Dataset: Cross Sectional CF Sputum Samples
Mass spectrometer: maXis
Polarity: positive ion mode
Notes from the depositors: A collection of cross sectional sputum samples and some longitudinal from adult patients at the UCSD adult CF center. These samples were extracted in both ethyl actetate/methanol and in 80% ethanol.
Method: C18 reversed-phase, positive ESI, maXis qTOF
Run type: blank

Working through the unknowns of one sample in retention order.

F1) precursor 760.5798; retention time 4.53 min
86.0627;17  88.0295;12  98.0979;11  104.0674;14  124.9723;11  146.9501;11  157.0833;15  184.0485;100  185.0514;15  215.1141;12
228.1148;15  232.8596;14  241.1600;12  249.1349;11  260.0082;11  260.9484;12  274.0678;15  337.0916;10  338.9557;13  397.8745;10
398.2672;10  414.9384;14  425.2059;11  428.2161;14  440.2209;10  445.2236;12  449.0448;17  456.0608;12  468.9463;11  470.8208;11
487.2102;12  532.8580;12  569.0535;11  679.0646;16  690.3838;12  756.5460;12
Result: Ion formula probably C42H83NO8P+. This scan alone may not settle the call. Some main peaks are unassigned, so the spectrum may be mixed.

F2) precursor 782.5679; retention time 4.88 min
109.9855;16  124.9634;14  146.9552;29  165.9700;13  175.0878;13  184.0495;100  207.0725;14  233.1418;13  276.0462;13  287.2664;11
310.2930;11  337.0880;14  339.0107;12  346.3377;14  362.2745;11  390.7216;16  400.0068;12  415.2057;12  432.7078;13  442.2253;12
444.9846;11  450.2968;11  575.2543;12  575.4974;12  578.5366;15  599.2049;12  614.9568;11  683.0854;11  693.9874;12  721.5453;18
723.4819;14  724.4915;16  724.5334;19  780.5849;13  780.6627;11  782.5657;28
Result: Tentatively the lipid PC 36:4 (C44H80NO8P, [M+H]+).

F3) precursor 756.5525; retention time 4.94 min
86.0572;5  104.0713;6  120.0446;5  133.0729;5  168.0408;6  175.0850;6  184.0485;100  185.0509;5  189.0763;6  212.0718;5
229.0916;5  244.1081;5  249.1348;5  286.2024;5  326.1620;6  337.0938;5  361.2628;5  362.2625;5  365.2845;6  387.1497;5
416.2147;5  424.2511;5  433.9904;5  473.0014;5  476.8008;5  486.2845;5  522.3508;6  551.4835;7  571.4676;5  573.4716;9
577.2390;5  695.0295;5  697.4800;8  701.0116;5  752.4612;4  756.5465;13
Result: Small ions: 104.0713 C4H10NO2+. Formula candidates: C40H80NNaO8P+, score 0.11.

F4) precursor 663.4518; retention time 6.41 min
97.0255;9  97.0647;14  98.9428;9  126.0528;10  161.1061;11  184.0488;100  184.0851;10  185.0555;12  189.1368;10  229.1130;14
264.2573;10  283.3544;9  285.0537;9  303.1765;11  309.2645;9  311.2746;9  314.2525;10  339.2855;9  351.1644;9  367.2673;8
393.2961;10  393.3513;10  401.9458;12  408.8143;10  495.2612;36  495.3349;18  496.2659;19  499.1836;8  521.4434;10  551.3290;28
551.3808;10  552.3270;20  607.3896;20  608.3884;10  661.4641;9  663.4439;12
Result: Ion formula probably C42H64O4P+. This scan alone may not settle the call. Some main peaks are unassigned, so the spectrum may be mixed.

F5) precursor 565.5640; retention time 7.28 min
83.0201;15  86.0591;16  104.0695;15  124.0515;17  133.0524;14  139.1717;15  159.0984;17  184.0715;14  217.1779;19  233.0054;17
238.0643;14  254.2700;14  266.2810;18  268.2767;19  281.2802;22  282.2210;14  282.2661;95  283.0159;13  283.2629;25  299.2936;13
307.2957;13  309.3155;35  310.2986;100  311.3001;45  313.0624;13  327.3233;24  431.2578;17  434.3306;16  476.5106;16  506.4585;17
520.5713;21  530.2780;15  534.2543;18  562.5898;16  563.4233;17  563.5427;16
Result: Small ions: 104.0695 C4H10NO2+, 86.0591 C4H8NO+.
